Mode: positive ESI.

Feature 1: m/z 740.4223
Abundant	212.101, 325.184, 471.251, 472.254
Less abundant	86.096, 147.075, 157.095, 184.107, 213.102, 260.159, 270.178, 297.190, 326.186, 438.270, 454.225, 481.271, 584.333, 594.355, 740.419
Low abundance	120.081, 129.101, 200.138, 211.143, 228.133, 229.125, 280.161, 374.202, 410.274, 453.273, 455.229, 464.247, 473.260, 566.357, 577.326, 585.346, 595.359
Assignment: C33H58N9O10+; most likely C33H57N9O10 as [M+H]+. No structure assigned. Class: Polypeptides. Observed at 3.9 min.
Peak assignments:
86.096 C5H12N+
147.075 C5H11N2O3+

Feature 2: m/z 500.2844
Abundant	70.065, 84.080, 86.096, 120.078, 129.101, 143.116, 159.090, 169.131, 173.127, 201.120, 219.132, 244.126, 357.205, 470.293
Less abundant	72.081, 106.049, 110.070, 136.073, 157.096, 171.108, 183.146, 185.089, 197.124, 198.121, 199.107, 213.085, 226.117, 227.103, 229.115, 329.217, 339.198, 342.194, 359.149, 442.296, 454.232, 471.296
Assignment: Small ions: 106.049 C3H8NO3+, 86.096 C5H12N+, 84.080 C5H10N+, 72.081 C4H10N+, 70.065 C4H8N+. Often a marker: 86.096 (leucine or isoleucine immonium), 84.080 (lysine or pipecolate immonium), 70.065 (proline immonium); isomers are possible. Observed at 4.0 min.

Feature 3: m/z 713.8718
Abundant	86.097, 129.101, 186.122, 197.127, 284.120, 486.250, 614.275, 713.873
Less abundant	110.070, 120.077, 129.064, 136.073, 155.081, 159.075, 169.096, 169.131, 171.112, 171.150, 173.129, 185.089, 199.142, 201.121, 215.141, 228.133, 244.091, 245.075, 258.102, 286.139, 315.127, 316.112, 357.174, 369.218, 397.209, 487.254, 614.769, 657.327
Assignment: Small ions: 86.097 C5H12N+. Often a marker: 86.097 (leucine or isoleucine immonium); isomers are possible. Observed at 4.0 min.

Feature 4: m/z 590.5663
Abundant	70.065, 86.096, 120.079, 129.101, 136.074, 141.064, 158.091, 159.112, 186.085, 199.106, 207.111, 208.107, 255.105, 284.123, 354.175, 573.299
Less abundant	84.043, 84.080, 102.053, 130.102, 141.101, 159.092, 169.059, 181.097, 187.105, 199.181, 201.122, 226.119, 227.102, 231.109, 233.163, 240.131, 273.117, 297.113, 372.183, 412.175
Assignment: Small ions: 102.053 C4H8NO2+, 86.096 C5H12N+, 84.080 C5H10N+, 70.065 C4H8N+. Often a marker: 86.096 (leucine or isoleucine immonium), 84.080 (lysine or pipecolate immonium), 70.065 (proline immonium); isomers are possible. Observed at 4.0 min.

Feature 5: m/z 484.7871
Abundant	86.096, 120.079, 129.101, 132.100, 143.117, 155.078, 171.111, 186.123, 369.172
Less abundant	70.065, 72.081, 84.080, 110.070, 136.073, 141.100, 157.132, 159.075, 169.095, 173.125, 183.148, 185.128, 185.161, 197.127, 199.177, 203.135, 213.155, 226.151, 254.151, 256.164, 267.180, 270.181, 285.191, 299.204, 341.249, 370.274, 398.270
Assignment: Small ions: 86.096 C5H12N+, 84.080 C5H10N+, 72.081 C4H10N+, 70.065 C4H8N+. Often a marker: 86.096 (leucine or isoleucine immonium), 84.080 (lysine or pipecolate immonium); isomers are possible. Observed at 4.0 min.

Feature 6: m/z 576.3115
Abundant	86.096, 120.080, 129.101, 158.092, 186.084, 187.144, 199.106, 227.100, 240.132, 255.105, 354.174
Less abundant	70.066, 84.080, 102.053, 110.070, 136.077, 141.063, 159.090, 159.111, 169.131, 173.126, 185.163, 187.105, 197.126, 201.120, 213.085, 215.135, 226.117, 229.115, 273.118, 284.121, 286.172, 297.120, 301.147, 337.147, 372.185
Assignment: Small ions: 102.053 C4H8NO2+, 86.096 C5H12N+, 84.080 C5H10N+, 70.066 C4H8N+. Often a marker: 86.096 (leucine or isoleucine immonium), 84.080 (lysine or pipecolate immonium), 70.066 (proline immonium); isomers are possible. Observed at 4.0 min.

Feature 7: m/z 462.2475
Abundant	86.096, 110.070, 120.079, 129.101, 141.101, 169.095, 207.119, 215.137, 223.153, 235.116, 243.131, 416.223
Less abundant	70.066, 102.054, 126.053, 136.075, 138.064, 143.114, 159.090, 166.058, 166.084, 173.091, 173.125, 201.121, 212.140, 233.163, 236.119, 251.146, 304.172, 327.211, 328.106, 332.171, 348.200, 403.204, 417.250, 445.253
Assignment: Small ions: 102.054 C4H8NO2+, 86.096 C5H12N+, 70.066 C4H8N+. Often a marker: 86.096 (leucine or isoleucine immonium), 70.066 (proline immonium); isomers are possible. Observed at 4.0 min.

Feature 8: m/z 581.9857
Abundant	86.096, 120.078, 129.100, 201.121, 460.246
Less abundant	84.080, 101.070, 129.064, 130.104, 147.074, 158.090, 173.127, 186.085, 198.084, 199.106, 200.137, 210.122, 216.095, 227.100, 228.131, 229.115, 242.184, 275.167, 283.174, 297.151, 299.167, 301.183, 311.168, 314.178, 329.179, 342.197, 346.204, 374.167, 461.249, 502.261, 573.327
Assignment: Small ions: 147.074 C5H11N2O3+, 101.070 C4H9N2O+, 86.096 C5H12N+, 84.080 C5H10N+. Often a marker: 86.096 (leucine or isoleucine immonium); isomers are possible. Observed at 4.2 min.

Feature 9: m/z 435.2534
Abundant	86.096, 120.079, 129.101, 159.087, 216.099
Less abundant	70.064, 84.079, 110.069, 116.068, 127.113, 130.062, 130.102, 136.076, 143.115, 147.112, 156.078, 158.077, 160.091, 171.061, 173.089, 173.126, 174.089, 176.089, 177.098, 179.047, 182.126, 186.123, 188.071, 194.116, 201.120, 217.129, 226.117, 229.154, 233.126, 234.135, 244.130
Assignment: Small ions: 86.096 C5H12N+, 84.079 C5H10N+, 70.064 C4H8N+. Often a marker: 86.096 (leucine or isoleucine immonium), 84.079 (lysine or pipecolate immonium); isomers are possible. Observed at 4.1 min.

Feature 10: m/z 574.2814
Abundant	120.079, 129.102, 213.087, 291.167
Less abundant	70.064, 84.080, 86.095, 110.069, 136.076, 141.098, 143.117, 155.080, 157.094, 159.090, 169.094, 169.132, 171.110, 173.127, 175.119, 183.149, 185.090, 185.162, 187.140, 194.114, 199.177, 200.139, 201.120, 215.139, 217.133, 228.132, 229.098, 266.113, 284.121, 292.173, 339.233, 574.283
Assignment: Small ions: 86.095 C5H12N+, 84.080 C5H10N+, 70.064 C4H8N+. Often a marker: 86.095 (leucine or isoleucine immonium); isomers are possible. Observed at 4.2 min.

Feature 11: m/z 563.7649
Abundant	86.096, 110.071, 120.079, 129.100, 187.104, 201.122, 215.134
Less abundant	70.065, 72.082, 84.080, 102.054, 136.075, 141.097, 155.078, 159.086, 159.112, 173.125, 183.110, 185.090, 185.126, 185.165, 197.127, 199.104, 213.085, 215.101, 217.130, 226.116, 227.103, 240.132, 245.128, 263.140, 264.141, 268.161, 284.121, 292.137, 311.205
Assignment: Small ions: 102.054 C4H8NO2+, 86.096 C5H12N+, 84.080 C5H10N+, 72.082 C4H10N+, 70.065 C4H8N+. Often a marker: 86.096 (leucine or isoleucine immonium), 70.065 (proline immonium); isomers are possible. Observed at 4.0 min.

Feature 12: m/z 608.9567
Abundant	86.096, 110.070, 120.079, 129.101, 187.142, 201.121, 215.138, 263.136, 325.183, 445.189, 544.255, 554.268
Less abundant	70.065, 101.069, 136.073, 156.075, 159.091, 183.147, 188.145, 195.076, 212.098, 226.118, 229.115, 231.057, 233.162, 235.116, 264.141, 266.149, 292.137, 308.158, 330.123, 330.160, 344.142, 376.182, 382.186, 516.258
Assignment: Small ions: 101.069 C4H9N2O+, 86.096 C5H12N+, 70.065 C4H8N+. Observed at 4.2 min.

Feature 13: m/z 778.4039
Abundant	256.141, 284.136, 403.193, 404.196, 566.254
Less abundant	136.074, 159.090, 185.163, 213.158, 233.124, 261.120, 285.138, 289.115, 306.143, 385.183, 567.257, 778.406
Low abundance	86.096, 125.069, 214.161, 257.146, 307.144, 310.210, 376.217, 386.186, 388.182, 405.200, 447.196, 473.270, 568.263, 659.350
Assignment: [M+H]+ of C40H55N7O9; a weak lead is CCC(C)C(N)C(=O)NC(C(=O)NC(Cc1ccc(O)cc1)C(=O)N1CCCC1C(=O)NC(Cc1c[nH]c2ccccc12)C(=O)NC(C(=O)O)C(C)O)C(C)C or something close to it. Class: Polypeptides. Observed at 4.2 min.
Peak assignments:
159.090 C10H11N2+
233.124 C8H17N4O4+
778.406 C40H56N7O9+ precursor
Candidates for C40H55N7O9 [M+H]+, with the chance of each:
CCC(C)C(N)C(=O)NC(C(=O)NC(Cc1ccc(O)cc1)C(=O)N1CCCC1C(=O)NC(Cc1c[nH]c2ccccc12)C(=O)NC(C(=O)O)C(C)O)C(C)C: 0.23
something else: 0.77

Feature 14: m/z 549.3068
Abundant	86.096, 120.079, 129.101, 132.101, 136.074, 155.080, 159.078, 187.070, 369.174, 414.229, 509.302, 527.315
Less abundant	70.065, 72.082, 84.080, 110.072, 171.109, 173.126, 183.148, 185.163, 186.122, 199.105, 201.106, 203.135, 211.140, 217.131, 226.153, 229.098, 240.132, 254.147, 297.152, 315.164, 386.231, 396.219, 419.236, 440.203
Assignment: Small ions: 86.096 C5H12N+, 84.080 C5H10N+, 72.082 C4H10N+, 70.065 C4H8N+. Often a marker: 86.096 (leucine or isoleucine immonium), 70.065 (proline immonium); isomers are possible. Observed at 4.0 min.

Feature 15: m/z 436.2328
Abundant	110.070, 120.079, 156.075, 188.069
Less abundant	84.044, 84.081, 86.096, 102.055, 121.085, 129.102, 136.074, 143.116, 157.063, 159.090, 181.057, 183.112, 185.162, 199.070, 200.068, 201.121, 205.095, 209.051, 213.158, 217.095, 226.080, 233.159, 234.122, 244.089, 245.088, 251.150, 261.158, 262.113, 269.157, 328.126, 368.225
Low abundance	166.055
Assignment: Small ions: 102.055 C4H8NO2+, 86.096 C5H12N+, 84.081 C5H10N+. Often a marker: 86.096 (leucine or isoleucine immonium); isomers are possible. Observed at 4.0 min.

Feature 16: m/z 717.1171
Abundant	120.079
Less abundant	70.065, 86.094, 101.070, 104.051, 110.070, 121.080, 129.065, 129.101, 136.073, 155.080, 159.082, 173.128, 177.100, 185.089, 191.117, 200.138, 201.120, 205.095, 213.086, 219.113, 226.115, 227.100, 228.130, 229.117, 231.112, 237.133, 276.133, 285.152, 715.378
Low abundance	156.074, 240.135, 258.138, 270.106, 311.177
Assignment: Small ions: 101.070 C4H9N2O+, 86.094 C5H12N+, 70.065 C4H8N+. Observed at 4.1 min.

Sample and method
Source given for the study: food metagenome
Mass spectrometer: maXis
Study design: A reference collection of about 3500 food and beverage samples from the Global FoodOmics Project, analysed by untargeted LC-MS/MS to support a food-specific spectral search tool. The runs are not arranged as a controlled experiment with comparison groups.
Extract: ethanol
Method: C18 RP-UHPLC, Bruker maXis Impact Q-TOF, positive mode LC-MS/MS
Material: food and beverage
Data set: Global Foodomics dataset 3500
MassIVE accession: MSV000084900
